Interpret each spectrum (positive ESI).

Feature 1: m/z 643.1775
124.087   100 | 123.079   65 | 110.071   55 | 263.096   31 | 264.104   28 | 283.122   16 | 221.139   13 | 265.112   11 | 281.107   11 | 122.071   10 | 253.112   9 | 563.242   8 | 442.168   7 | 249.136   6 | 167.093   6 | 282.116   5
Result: By mass alone: 124.087 C6H10N3+, 122.071 C6H8N3+, 110.071 C5H8N3+. Commonly read as 110.071 (histidine immonium), though other structures fit. Retention 93 s.

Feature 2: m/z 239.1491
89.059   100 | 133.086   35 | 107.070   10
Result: Likely pentaethylene glycol, OCCOCCOCCOCCOCCO (C10H22O6, [M+H]+). Estimated probability 0.84. Retention 162 s.
Peak assignments: 89.059 C4H9O2+ (piece *CCOCCO); 107.070 C4H11O3+ (piece *OCCOCCO); 133.086 C6H13O3+ (piece *CCOCCOCCO)
Chance of each structure for C10H22O6 [M+H]+: pentaethylene glycol, OCCOCCOCCOCCOCCO (0.84); none of these (0.16)

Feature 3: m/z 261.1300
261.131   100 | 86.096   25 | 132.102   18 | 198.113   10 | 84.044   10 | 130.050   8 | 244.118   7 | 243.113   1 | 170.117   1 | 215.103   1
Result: Not annotated. Retention 123 s.

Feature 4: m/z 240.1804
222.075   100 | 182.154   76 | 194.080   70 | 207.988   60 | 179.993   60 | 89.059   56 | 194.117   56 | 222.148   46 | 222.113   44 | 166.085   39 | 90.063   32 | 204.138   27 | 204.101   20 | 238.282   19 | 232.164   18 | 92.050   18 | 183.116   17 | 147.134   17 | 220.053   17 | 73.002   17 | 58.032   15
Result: The ion is C10H26NO5+. This scan alone may not settle the call. Retention 101 s.

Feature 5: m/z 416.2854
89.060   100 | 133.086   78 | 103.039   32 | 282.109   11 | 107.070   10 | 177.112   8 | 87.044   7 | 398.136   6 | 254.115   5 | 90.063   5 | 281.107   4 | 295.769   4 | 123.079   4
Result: Likely formula C18H38O9 ([M+NH4]+, ion C18H42NO9+). Estimated probability 0.92. Retention 224 s.
Peak assignments: 87.044 C4H7O2+; 89.060 C4H9O2+; 103.039 C4H7O3+; 107.070 C4H11O3+; 133.086 C6H13O3+; 177.112 C8H17O4+
Chance of each structure for C18H38O9 [M+NH4]+: 3,6,9,12,15,18,21,24-octaoxahexacosan-1-ol, CCOCCOCCOCCOCCOCCOCCOCCOCCO (0.22); OCCOCCOCCOCCCCOCCOCCOCCOCCO (0.11); none of these (0.67)

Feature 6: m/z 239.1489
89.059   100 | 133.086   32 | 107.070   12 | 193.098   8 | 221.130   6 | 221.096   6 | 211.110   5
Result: Likely formula C10H22O6 ([M+H]+, ion C10H23O6+). This scan alone may not settle the call. Estimated probability 0.89. Retention 126 s.
Peak assignments: 89.059 C4H9O2+; 107.070 C4H11O3+; 133.086 C6H13O3+
Chance of each structure for C10H22O6 [M+H]+: pentaethylene glycol, OCCOCCOCCOCCOCCO (0.35); none of these (0.65)

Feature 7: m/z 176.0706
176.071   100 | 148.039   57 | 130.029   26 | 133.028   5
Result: [M+H]+ of C10H9NO2; best candidate, uncertain: 2-ethylisoindole-1,3-dione, CCN1C(=O)c2ccccc2C1=O. Estimated probability 0.57. Retention 219 s.
Peak assignments: 133.028 C8H5O2+; 148.039 C8H6NO2+; 176.071 C10H10NO2+ precursor
Chance of each structure for C10H9NO2 [M+H]+: 2-ethylisoindole-1,3-dione, CCN1C(=O)c2ccccc2C1=O (0.57); none of these (0.43)

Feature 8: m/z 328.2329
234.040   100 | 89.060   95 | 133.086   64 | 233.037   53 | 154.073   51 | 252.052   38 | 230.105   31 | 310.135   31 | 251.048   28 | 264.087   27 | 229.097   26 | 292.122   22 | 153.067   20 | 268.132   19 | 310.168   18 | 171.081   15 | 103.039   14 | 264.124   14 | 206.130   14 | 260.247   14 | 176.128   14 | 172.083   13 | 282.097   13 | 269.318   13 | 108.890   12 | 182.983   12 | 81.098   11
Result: The ion is C14H34NO7+. This scan alone may not settle the call. Retention 97 s.

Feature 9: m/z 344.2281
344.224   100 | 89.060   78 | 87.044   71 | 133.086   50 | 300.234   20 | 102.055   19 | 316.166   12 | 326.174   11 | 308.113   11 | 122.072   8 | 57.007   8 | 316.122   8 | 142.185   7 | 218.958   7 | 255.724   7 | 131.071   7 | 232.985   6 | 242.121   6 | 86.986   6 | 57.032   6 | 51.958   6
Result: By mass alone: 133.086 C6H13O3+, 131.071 C6H11O3+, 122.072 C6H8N3+, 102.055 C4H8NO2+, 89.060 C4H9O2+, 87.044 C4H7O2+. Commonly read as 133.086 (polyethylene glycol unit), 89.060 (polyethylene glycol unit), though other structures fit. Retention 195 s.

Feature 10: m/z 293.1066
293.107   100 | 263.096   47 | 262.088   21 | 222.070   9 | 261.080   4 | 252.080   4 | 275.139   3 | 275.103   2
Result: Ranked ion formulas (unconfirmed): C13H17N4O2S+ (68% of fragment height). If right, neutral C13H16N4O2S, [M+H]+. Under C13H17N4O2S+: peaks explained: 263.096 C12H15N4OS+, 261.080 C12H13N4OS+, 252.080 C11H14N3O2S+, 222.070 C10H12N3OS+. Precursor loses CH2O to 263.096. Retention 156 s.

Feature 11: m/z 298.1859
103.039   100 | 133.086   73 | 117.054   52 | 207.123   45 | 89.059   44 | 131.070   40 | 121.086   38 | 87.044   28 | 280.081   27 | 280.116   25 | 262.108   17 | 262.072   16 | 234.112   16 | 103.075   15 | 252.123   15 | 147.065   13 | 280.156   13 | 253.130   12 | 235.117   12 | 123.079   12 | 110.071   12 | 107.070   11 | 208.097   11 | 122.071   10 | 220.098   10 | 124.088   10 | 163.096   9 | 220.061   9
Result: Likely formula C12H24O7 ([M+NH4]+, ion C12H28NO7+). Estimated probability 0.76. Retention 176 s.
Peak assignments: 87.044 C4H7O2+; 89.059 C4H9O2+; 103.039 C4H7O3+; 103.075 C5H11O2+; 107.070 C4H11O3+; 117.054 C5H9O3+; 121.086 C5H13O3+; 131.070 C6H11O3+; 133.086 C6H13O3+; 147.065 C6H11O4+; 163.096 C7H15O4+; 207.123 C9H19O5+; 235.117 C10H19O6+
Chance of each structure for C12H24O7 [M+NH4]+: CCOC(=O)COCCOCCOCCOCCO (0.26); none of these (0.74)

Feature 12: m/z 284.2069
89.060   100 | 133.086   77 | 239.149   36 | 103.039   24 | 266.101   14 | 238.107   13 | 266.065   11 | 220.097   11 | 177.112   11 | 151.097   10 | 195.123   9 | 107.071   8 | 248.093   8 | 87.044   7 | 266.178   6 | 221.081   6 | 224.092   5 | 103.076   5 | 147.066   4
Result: Likely formula C12H26O6 ([M+NH4]+, ion C12H30NO6+). Estimated probability 0.87. Retention 166 s.
Peak assignments: 87.044 C4H7O2+; 89.060 C4H9O2+; 103.039 C4H7O3+; 103.076 C5H11O2+; 107.071 C4H11O3+; 133.086 C6H13O3+; 147.066 C6H11O4+; 151.097 C6H15O4+; 195.123 C8H19O5+; 239.149 C10H23O6+

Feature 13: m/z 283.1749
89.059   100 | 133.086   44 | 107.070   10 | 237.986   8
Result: Likely Hexaethylene glycol, OCCOCCOCCOCCOCCOCCO (C12H26O7, [M+H]+). Estimated probability 0.74. Retention 221 s.
Peak assignments: 89.059 C4H9O2+ (piece *CCOCCO); 107.070 C4H11O3+ (piece *OCCOCCO); 133.086 C6H13O3+ (piece *CCOCCOCCO)
Chance of each structure for C12H26O7 [M+H]+: Hexaethylene glycol, OCCOCCOCCOCCOCCOCCO (0.74); none of these (0.26)

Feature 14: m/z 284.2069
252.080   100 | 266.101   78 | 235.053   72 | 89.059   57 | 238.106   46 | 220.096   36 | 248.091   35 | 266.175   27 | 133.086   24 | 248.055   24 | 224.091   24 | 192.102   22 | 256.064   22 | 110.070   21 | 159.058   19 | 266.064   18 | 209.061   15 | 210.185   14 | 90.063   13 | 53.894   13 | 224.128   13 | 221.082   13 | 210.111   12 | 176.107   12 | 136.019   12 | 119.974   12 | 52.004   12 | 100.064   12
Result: The ion is C12H30NO6+. This scan alone may not settle the call. Retention 118 s.

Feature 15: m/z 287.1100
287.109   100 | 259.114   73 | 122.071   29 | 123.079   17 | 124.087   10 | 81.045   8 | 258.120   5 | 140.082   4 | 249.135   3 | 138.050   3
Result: By mass alone: 140.082 C6H10N3O+, 124.087 C6H10N3+, 122.071 C6H8N3+, 81.045 C4H5N2+. Retention 83 s.

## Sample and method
Source given for the study: environmental samples
Mass spectrometer: Q Exactive
Preparation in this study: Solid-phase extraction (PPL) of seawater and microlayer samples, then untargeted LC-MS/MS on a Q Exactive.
Setting: seaspray mesocosm
Extract: solid-phase extraction (PPL)
Material: total organic matter
Project: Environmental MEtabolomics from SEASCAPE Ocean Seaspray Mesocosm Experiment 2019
